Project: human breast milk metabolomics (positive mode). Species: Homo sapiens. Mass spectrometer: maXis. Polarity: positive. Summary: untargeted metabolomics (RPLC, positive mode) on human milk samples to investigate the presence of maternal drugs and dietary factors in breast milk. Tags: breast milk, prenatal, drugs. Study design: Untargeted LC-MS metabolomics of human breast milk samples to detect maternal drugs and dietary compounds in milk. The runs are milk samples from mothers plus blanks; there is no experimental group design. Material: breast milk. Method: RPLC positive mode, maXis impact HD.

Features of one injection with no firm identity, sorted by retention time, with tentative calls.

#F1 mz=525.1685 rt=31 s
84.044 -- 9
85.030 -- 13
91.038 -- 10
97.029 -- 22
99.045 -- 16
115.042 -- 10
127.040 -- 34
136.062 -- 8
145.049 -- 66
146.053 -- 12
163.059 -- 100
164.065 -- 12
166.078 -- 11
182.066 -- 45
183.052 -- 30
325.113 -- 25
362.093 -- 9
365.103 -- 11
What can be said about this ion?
Small ions: 91.038 C3H7O3+.

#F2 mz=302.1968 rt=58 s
79.056 -- 3
80.935 -- 3
81.069 -- 9 "C6H9+"
82.073 -- 5
84.082 -- 7 "C5H10N+"
95.088 -- 9
101.022 -- 4 "C4H5O3+"
102.092 -- 100 "C5H12NO+"
103.094 -- 8
121.103 -- 6 "C9H13+"
123.117 -- 29 "C9H15+"
124.120 -- 6
128.106 -- 7 "C7H14NO+"
191.041 -- 3
302.197 -- 20 "precursor"
What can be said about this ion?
[M+H]+ of C15H27NO5; best candidate, uncertain: CC1(C)CC(OC(=O)CCC(=O)O)CC(C)(C)N1CCO.
Ranked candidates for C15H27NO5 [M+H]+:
CC1(C)CC(OC(=O)CCC(=O)O)CC(C)(C)N1CCO 62%
CC1(C)CC(O)CC(C)(C)N1CCOC(=O)CCC(=O)O 5%
CCON1C(C)(C)CC(OC(=O)CCC(=O)O)CC1(C)C 4%
CC(O)N1C(C)(C)CC(OC(=O)CCC(=O)O)CC1(C)C 3%
not listed 26%

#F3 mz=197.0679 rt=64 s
81.945 -- 9
85.040 -- 7 "C3H5N2O+"
97.028 -- 7 "C5H5O2+"
111.038 -- 9
112.051 -- 13 "C4H6N3O+ (C3H3NO2 lost)"
113.054 -- 7
129.003 -- 9
140.046 -- 100 "C5H6N3O2+ (C2H3NO lost)"
140.914 -- 8
140.956 -- 6
142.049 -- 8
150.089 -- 7
163.962 -- 7
172.909 -- 7
174.975 -- 12
182.042 -- 14
194.943 -- 8
197.072 -- 25
Identity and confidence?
[M+H]+ of C7H8N4O3; best candidate, uncertain: 1,7-dimethyluric acid, Cn1c(=O)[nH]c2[nH]c(=O)n(C)c2c1=O.
Ranked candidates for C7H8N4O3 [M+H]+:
1,7-dimethyluric acid, Cn1c(=O)[nH]c2[nH]c(=O)n(C)c2c1=O 58%
1,9-dimethyluric acid, Cn1c(=O)[nH]c2c([nH]c(=O)n2C)c1=O 10%
not listed 32%

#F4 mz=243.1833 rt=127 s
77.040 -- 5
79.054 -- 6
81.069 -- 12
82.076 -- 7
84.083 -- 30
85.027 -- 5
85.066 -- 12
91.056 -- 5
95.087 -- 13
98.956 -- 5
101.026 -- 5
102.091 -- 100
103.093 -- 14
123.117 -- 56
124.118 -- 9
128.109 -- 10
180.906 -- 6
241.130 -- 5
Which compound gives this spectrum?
Small ions: 95.087 C7H11+, 84.083 C5H10N+. Commonly read as 84.083 (lysine or pipecolate immonium), though other structures fit.

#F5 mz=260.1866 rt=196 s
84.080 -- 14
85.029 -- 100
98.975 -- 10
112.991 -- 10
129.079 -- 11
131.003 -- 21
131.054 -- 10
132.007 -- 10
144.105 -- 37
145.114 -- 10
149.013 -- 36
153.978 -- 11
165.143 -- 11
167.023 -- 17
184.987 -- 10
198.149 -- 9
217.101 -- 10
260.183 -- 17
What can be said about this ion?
Tentative composition C13H26NO4+. Much of the strong signal is not assigned to this ion.

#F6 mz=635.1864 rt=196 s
108.045 -- 7 "C6H6NO+"
124.039 -- 8 "C6H6NO2+"
134.061 -- 10 "C8H8NO+"
156.013 -- 10
156.077 -- 34 "C6H10N3O2+"
157.080 -- 8
286.096 -- 8
311.081 -- 73 "C12H15N4O4S+"
312.082 -- 14
318.066 -- 15
353.092 -- 78
354.096 -- 10
355.089 -- 12
455.116 -- 7
473.133 -- 100
474.136 -- 23
475.130 -- 13
635.184 -- 29 "precursor"
Which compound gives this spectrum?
[M+H]+ of C24H34N4O14S; probably COc1cc(NS(=O)(=O)c2ccc(NC3OC(CO)C(OC4OC(CO)C(O)C(O)C4O)C(O)C3O)cc2)nc(OC)n1 or a near isomer.
Ranked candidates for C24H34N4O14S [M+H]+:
COc1cc(NS(=O)(=O)c2ccc(NC3OC(CO)C(OC4OC(CO)C(O)C(O)C4O)C(O)C3O)cc2)nc(OC)n1 73%
not listed 27%

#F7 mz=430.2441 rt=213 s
99.044 -- 13 "C5H7O2+"
102.090 -- 13 "C5H12NO+"
105.978 -- 6 "CNO5+"
111.080 -- 6 "C7H11O+"
115.039 -- 23 "C5H7O3+ from *C(=O)CCC(=O)OC"
123.117 -- 23 "C9H15+"
128.108 -- 7 "C7H14NO+"
159.066 -- 47 "C7H11O4+ from *CCOC(=O)CCC(=O)OC"
176.088 -- 7
199.979 -- 6
216.123 -- 100 "C10H18NO4+"
217.124 -- 15
242.137 -- 6 "C12H20NO4+"
250.977 -- 6
349.038 -- 5
349.428 -- 7
349.982 -- 5
430.247 -- 12 "precursor"
Identity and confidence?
Likely COC(=O)CCC(=O)OCCN1C(C)(C)CC(OC(=O)CCC(=O)OC)CC1(C)C (C21H35NO8, [M+H]+).
Ranked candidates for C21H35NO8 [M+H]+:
COC(=O)CCC(=O)OCCN1C(C)(C)CC(OC(=O)CCC(=O)OC)CC1(C)C 74%
not listed 26%

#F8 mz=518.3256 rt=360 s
86.108 -- 12
97.098 -- 9
106.049 -- 10 "C3H8NO3+"
110.986 -- 9 "CH4O4P+"
121.099 -- 9
124.092 -- 8
124.999 -- 16 "C2H6O4P+"
129.089 -- 8
184.075 -- 100
221.026 -- 8
293.170 -- 14
295.151 -- 10
307.190 -- 8 "C18H27O4+"
335.260 -- 22 "C21H35O3+"
336.262 -- 11
397.173 -- 10
412.870 -- 9
497.953 -- 11
What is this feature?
Tentative composition C26H49NO7P+. Class: Glycerophospholipids.
